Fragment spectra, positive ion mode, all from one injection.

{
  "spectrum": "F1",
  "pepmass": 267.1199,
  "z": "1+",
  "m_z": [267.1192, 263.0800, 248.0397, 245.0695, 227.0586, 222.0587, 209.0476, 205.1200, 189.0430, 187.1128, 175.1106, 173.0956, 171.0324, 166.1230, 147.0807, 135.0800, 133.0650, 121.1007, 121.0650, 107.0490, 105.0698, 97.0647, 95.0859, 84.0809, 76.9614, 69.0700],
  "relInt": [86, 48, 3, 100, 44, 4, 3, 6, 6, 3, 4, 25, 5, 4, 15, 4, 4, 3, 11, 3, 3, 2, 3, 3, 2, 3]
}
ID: Composition C12H20NaO5+; not identified further. This ion alone may not settle the call. Much of the strong signal is not assigned to this ion. RT = 3.2 min

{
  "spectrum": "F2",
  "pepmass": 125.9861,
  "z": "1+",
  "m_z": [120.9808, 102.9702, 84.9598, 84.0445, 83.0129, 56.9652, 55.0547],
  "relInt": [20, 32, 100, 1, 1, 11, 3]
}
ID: Likely calcium adduct ion: CaC3H4NO2+. Estimated probability 0.65. RT = 3.2 min

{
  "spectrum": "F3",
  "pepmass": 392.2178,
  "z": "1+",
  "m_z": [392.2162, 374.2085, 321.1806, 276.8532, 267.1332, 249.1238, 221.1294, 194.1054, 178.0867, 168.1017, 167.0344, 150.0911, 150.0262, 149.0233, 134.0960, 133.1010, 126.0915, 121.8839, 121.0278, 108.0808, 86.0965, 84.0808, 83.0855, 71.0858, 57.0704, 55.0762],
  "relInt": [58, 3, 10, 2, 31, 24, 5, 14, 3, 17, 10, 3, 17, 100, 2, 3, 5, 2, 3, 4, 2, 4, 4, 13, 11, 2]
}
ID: Tentative composition C20H30N3O5+. Estimated probability 0.54. RT = 3.2 min.
Peak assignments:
- 57.0704: C4H9+
- 71.0858: C5H11+
- 108.0808: C7H10N+
- 126.0915: C7H12NO+
- 149.0233: C8H5O3+
- 167.0344: C8H7O4+
- 168.1017: C9H14NO2+
- 194.1054: C10H14N2O2+•
- 221.1294: C12H17N2O2+
- 249.1238: C13H17N2O3+
- 267.1332: C13H19N2O4+
- 321.1806: C17H25N2O4+ loss of C3H5NO
- 392.2162: C20H30N3O5+ precursor

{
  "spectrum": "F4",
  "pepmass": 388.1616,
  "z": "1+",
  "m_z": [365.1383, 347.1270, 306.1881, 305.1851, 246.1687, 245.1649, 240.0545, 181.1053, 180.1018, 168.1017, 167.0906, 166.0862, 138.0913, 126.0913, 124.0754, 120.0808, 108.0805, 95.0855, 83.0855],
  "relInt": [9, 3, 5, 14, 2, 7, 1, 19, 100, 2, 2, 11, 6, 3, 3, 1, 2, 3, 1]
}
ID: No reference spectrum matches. Formula: undetermined. Small ions: 138.0913 C8H12NO+. RT = 3.2 min

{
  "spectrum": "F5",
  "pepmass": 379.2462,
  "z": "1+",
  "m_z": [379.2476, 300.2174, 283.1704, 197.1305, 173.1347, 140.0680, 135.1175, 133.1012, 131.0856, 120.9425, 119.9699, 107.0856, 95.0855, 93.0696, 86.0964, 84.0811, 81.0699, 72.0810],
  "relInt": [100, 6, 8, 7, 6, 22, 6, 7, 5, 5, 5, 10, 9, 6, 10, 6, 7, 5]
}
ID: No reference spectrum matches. Formula: undetermined. Small ions: 135.1175 C10H15+, 133.1012 C10H13+, 131.0856 C10H11+, 107.0856 C8H11+, 95.0855 C7H11+, 93.0696 C7H9+, 86.0964 C5H12N+, 84.0811 C5H10N+, 81.0699 C6H9+, 72.0810 C4H10N+. Commonly read as 86.0964 (leucine or isoleucine immonium), 84.0811 (lysine or pipecolate immonium), though other structures fit. RT = 3.2 min

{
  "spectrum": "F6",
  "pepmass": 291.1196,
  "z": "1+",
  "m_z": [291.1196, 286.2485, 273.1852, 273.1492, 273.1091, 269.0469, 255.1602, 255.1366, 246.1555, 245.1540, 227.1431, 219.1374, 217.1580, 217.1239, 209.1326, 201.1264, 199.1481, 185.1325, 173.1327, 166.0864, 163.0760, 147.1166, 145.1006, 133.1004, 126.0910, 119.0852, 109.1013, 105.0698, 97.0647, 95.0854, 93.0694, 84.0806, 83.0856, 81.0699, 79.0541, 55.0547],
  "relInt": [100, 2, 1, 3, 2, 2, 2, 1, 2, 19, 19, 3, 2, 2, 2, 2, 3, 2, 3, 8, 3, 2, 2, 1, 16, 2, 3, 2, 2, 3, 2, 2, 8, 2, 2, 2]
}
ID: Tentative composition C14H20NaO5+. A better scan would help confirm this. RT = 3.2 min

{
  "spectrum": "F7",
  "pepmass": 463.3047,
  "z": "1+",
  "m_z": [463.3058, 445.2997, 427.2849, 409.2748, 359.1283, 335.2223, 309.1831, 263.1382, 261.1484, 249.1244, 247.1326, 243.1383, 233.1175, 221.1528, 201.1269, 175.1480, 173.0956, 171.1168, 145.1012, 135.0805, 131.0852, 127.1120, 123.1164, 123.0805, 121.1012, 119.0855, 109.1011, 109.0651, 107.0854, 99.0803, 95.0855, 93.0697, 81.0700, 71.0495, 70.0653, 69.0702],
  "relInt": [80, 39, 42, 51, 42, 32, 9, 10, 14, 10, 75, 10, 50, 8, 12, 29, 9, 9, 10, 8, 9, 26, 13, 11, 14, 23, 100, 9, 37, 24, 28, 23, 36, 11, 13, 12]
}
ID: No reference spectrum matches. Formula: undetermined. Losses from the precursor: 2 H2O to 427.2849, 3 H2O to 409.2748. Small ions: 171.1168 C13H15+, 145.1012 C11H13+, 135.0805 C9H11O+, 131.0852 C10H11+, 127.1120 C8H15O+, 123.1164 C9H15+, 123.0805 C8H11O+, 121.1012 C9H13+, 119.0855 C9H11+, 109.1011 C8H13+, 109.0651 C7H9O+, 107.0854 C8H11+, 99.0803 C6H11O+, 95.0855 C7H11+, 93.0697 C7H9+, 81.0700 C6H9+, 71.0495 C4H7O+, 70.0653 C4H8N+, 69.0702 C5H9+. RT = 3.2 min

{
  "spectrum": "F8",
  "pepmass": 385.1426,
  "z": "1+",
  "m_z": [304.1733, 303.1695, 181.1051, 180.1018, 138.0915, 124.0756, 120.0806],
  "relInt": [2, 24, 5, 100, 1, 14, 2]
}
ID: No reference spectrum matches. Tentative formulas, best first: C17H25N2O6S+ (score 0.68, explains 94%). The first would be C17H24N2O6S as [M+H]+. Under C17H25N2O6S+: main product ions: 303.1695 C17H23N2O3+, 180.1018 C10H14NO2+, 124.0756 C7H10NO+. RT = 3.2 min

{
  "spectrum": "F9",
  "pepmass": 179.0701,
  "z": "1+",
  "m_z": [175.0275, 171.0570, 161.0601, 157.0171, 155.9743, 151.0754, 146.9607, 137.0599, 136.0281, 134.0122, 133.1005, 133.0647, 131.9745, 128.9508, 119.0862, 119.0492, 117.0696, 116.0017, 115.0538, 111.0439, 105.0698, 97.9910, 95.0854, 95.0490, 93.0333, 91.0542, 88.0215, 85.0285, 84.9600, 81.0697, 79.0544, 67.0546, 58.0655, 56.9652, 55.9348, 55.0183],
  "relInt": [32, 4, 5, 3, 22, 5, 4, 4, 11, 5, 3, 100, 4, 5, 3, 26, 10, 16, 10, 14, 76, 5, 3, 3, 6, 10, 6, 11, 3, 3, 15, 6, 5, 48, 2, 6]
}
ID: C10H11O3+; most likely C10H10O3 as [M+H]+. No structure assigned. Estimated probability 0.82. RT = 3.2 min.
Peak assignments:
- 55.0183: C3H3O+
- 67.0546: C5H7+
- 79.0544: C6H7+
- 85.0285: C4H5O2+ loss of C6H6O
- 91.0542: C7H7+ loss of C3H4O3
- 93.0333: C6H5O+ loss of C4H6O2
- 105.0698: C8H9+ loss of C2H2O3
- 111.0439: C6H7O2+ loss of C4H4O
- 115.0538: C9H7+ loss of CH2O2 + H2O
- 117.0696: C9H9+ loss of CH2O3
- 119.0492: C8H7O+ loss of C2H4O2
- 133.0647: C9H9O+ loss of CH2O2
- 137.0599: C8H9O2+ loss of C2H2O
- 151.0754: C9H11O2+ loss of CO
- 161.0601: C10H9O2+ loss of H2O

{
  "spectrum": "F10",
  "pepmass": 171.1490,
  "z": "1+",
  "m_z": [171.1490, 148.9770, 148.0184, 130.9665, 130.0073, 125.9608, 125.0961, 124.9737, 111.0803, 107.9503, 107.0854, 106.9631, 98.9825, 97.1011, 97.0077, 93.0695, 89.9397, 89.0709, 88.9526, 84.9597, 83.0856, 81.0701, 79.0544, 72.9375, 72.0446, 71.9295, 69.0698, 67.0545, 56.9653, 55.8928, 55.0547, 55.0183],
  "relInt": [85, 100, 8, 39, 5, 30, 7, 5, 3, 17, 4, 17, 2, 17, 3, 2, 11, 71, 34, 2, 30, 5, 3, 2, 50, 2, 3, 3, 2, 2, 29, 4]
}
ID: Tentative composition C9H19N2O+. RT = 3.2 min

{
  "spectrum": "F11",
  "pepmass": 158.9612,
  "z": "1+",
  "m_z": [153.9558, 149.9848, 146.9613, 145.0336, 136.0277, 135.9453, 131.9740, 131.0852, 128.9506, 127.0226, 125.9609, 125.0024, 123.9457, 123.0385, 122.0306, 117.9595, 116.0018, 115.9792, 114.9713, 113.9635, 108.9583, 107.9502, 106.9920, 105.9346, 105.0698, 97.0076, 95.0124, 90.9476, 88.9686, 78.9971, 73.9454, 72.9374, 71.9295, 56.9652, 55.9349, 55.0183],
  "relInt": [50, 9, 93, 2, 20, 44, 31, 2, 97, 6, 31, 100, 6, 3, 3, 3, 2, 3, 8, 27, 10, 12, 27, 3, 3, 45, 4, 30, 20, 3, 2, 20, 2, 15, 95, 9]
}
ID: Reads as inorganic or metal-containing ion. Estimated probability 0.80. RT = 3.2 min

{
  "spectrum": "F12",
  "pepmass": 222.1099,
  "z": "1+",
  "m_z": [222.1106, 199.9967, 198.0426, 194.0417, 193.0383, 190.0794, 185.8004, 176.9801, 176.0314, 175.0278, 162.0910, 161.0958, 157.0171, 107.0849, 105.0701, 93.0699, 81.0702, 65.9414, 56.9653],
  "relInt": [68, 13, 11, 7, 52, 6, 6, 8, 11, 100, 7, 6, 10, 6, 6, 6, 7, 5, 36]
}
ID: Composition C10H17NNaO3+; not identified further. This ion alone may not settle the call. Much of the strong signal is not assigned to this ion. RT = 3.2 min

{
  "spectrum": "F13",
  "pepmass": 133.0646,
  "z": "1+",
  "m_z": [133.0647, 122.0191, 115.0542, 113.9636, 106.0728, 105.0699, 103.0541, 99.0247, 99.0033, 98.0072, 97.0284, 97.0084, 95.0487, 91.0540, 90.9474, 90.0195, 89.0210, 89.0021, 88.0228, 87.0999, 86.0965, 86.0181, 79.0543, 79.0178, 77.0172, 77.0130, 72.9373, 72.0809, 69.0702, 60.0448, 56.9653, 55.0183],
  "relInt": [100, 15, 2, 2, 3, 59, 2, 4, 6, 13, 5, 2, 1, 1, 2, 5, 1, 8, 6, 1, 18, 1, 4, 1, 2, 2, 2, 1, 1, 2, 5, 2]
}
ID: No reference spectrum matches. Formula: undetermined. Losses from the precursor: CO to 105.0699. Small ions: 105.0699 C8H9+, 86.0965 C5H12N+, 79.0543 C6H7+. Commonly read as 86.0965 (leucine or isoleucine immonium), though other structures fit. RT = 3.2 min

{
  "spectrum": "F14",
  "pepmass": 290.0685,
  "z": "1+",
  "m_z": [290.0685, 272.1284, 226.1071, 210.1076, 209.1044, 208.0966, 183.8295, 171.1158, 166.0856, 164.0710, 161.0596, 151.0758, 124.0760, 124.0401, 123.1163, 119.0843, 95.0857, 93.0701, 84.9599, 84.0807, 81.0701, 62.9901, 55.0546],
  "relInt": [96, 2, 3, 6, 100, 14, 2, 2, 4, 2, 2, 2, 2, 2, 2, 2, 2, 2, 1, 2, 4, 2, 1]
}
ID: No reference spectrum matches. Tentative formulas, best first: C11H16NO6S+ (score 0.60, explains 81%). The first would be C11H15NO6S as [M+H]+. RT = 3.2 min

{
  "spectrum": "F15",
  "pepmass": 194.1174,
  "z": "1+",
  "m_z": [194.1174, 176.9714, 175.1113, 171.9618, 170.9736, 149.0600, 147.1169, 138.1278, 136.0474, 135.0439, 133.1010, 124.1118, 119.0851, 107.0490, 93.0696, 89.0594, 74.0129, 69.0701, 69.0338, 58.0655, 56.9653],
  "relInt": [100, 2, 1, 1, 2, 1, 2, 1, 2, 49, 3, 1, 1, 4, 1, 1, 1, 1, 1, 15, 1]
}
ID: Tentatively (4-carboxyphenyl)methyl-trimethylazanium, C[N+](C)(C)Cc1ccc(C(=O)O)cc1 (C11H16NO2, [M]+). Estimated probability 0.56. RT = 3.2 min.
Candidates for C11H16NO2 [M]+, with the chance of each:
- (4-carboxyphenyl)methyl-trimethylazanium, C[N+](C)(C)Cc1ccc(C(=O)O)cc1 (0.56)
- (3-carboxyphenyl)methyl-trimethylazanium, C[N+](C)(C)Cc1cccc(C(=O)O)c1 (0.06)
- none of these (0.38)
Peak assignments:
- 58.0655: C3H8N+
- 107.0490: C7H7O+ loss of C4H9NO
- 133.1010: C10H13+ loss of CH3NO2
- 135.0439: C8H7O2+ loss of C3H9N
- 194.1174: C11H16NO2+ precursor

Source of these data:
Species: Rattus norvegicus
Mass spectrometer: maXis
Material: feces
Method: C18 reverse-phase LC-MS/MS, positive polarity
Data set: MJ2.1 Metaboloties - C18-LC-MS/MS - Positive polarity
